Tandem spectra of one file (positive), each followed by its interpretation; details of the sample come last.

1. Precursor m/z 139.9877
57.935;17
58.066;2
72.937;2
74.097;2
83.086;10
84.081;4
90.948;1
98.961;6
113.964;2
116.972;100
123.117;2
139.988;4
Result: Likely inorganic or metal-containing ion. This scan alone may not settle the call. Estimated probability 0.78. tR 565 s.

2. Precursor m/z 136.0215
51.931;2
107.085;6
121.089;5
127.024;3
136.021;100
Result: Ion formula probably C7H6NS+. tR 566 s.

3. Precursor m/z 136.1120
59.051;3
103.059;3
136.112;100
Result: Ion formula C9H14N+; adduct and structure open. This scan alone may not settle the call. tR 574 s.

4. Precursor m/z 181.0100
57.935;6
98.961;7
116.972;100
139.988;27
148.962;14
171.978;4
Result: Likely inorganic or metal-containing ion. Estimated probability 0.80. tR 577 s.

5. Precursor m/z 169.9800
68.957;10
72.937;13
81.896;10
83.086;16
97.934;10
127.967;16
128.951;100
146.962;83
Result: Likely inorganic or metal-containing ion. Estimated probability 0.80. tR 582 s.

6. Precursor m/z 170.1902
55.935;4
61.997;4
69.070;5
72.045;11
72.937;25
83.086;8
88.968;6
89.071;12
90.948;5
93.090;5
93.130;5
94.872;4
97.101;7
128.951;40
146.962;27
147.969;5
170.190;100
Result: Ion formula C11H24N+; adduct and structure open. Much of the strong signal is not assigned to this ion. tR 585 s.

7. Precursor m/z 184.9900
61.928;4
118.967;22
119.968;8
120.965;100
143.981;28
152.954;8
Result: Likely inorganic or metal-containing ion. Estimated probability 0.80. tR 589 s.

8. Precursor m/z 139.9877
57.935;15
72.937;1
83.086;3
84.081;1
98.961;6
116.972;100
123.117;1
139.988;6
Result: Likely inorganic or metal-containing ion. This scan alone may not settle the call. Estimated probability 0.78. tR 595 s.

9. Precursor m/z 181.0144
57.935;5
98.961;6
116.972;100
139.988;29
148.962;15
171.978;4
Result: Likely inorganic or metal-containing ion. Estimated probability 0.80. tR 608 s.

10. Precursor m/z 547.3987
57.070;30 [C4H9+]
71.086;37 [C5H11+]
108.925;8
193.012;67 [C9H5O5+]
230.869;8
248.314;7
250.288;9
251.752;9
305.137;100 [C17H21O5+]
Result: Likely formula C33H54O6 ([M+H]+, ion C33H55O6+). Likely class: Benzene and substituted derivatives. Estimated probability 0.98. tR 613 s.
Chance of each structure for C33H54O6 [M+H]+: Tris(2-ethylhexyl)trimellitate, CCCCC(CC)COC(=O)c1ccc(C(=O)OCC(CC)CCCC)c(C(=O)OCC(CC)CCCC)c1: 0.30 | tris(6-methylheptyl) benzene-1,2,4-tricarboxylate, CC(C)CCCCCOC(=O)c1ccc(C(=O)OCCCCCC(C)C)c(C(=O)OCCCCCC(C)C)c1: 0.12 | trioctyl benzene-1,2,4-tricarboxylate, CCCCCCCCOC(=O)c1ccc(C(=O)OCCCCCCCC)c(C(=O)OCCCCCCCC)c1: 0.11 | tris(2-ethylhexyl) benzene-1,2,3-tricarboxylate, CCCCC(CC)COC(=O)c1cccc(C(=O)OCC(CC)CCCC)c1C(=O)OCC(CC)CCCC: 0.04 | tris(6-methylheptyl) benzene-1,2,3-tricarboxylate, CC(C)CCCCCOC(=O)c1cccc(C(=O)OCCCCCC(C)C)c1C(=O)OCCCCCC(C)C: 0.04 | not listed: 0.39

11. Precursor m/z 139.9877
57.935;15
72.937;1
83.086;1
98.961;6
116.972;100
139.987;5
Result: Likely inorganic or metal-containing ion. Estimated probability 0.80. tR 625 s.

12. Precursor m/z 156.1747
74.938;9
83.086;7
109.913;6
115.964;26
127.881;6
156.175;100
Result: Ion formula C10H22N+; adduct and structure open. This scan alone may not settle the call. tR 638 s.

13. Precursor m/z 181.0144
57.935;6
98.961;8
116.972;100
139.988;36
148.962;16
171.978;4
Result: Likely inorganic or metal-containing ion. Estimated probability 0.80. tR 638 s.

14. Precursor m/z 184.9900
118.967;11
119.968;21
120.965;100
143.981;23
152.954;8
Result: Likely inorganic or metal-containing ion. Estimated probability 0.80. tR 650 s.

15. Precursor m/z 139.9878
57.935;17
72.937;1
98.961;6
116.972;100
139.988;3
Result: Likely inorganic or metal-containing ion. Estimated probability 0.80. tR 655 s.

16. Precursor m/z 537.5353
71.021;3
86.048;4
134.855;4
249.831;4
279.288;5
281.296;30 [C18H37N2+]
282.278;100 [C18H36NO+]
283.283;5
299.305;15 [C18H39N2O+]
429.811;4
Result: [M+H]+ of C34H68N2O2; a weak lead is N-[2-(hexadecanoylamino)ethyl]hexadecanamide, CCCCCCCCCCCCCCCC(=O)NCCNC(=O)CCCCCCCCCCCCCCC or something close to it. Likely class: Fatty Acyls. Estimated probability 0.67. tR 667 s.
Chance of each structure for C34H68N2O2 [M+H]+: N-[2-(hexadecanoylamino)ethyl]hexadecanamide, CCCCCCCCCCCCCCCC(=O)NCCNC(=O)CCCCCCCCCCCCCCC: 0.67 | not listed: 0.33

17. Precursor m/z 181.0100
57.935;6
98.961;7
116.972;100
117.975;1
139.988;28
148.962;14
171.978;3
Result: Likely inorganic or metal-containing ion. Estimated probability 0.80. tR 669 s.

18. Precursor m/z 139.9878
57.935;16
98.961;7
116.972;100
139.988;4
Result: Likely inorganic or metal-containing ion. Estimated probability 0.80. tR 686 s.

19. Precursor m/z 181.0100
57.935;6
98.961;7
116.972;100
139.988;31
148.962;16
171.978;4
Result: Likely inorganic or metal-containing ion. Estimated probability 0.80. tR 699 s.

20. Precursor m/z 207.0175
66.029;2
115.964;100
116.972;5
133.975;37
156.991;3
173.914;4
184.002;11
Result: Likely inorganic or metal-containing ion. Estimated probability 0.80. tR 699 s.

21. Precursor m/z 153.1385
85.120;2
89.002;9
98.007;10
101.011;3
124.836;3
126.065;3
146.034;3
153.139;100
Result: Ion formula probably C9H17N2+. This scan alone may not settle the call. tR 700 s.

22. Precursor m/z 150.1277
66.016;2
109.076;2
122.096;2 [C8H12N+ loss of C2H4]
135.103;2 [C9H13N+•]
150.128;100 [precursor]
Result: Ion formula C10H16N+; adduct and structure open. Estimated probability 0.94. tR 703 s.

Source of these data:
Organism or sample type: Rattus norvegicus
Acquired on: Q Exactive
Preparation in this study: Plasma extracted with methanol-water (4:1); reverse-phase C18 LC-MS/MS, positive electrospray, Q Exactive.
Sample: time: day 60; light cycle: circadian disruption; extract: methanol-water (4:1); latitude and longitude as deposited: 40.10 N, 102.50 W; method: C18 reverse phase, positive mode, Q Exactive; treatment: control diet; material: blood plasma; strain: Sprague-Dawley
Title: ONR Primary - Rat - plasma
Keywords: GNPS, ONR, sleep, metabolomics
